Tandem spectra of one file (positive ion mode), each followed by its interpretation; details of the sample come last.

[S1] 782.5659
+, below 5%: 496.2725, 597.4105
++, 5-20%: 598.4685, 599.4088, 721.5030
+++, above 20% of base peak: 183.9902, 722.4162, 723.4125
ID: Tentative composition C44H81NO8P+. A better scan would help confirm this. Some main peaks are unassigned, so the spectrum may be mixed. tR 18.9 min.

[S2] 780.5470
+, below 5%: 103.8916, 138.9214, 208.9464, 353.1230, 461.2229, 465.2361, 484.0296, 486.0760, 504.2763, 523.4370, 527.2288, 598.8955, 680.0170, 711.8156
++, 5-20%: 780.5552 [C42H80NNaO8P+ precursor]
+++, above 20% of base peak: 146.9817 [C2H5NaO4P+], 575.5037 [C37H67O4+], 597.4854, 721.4777 [C39H71NaO8P+ (C3H9N lost)]
ID: C42H80NNaO8P+; most likely C42H80NO8P as [M+Na]+. No structure assigned. tR 19.0 min.

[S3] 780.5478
++, 5-20%: 184.0731, 465.2368 [C23H39NaO6P+], 780.5508 [C42H80NNaO8P+ precursor]
+++, above 20% of base peak: 146.9817 [C2H5NaO4P+], 575.5033 [C37H67O4+], 597.4849, 721.4773 [C39H71NaO8P+ (C3H9N lost)]
ID: C42H80NNaO8P+; most likely C42H80NO8P as [M+Na]+. No structure assigned. tR 19.1 min.

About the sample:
Species: Homo sapiens
MS platform: LTQ Velos ETD
Clinical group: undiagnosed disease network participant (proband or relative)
Material: blood plasma
Method: LC-MS/MS lipidomics, positive mode
Project: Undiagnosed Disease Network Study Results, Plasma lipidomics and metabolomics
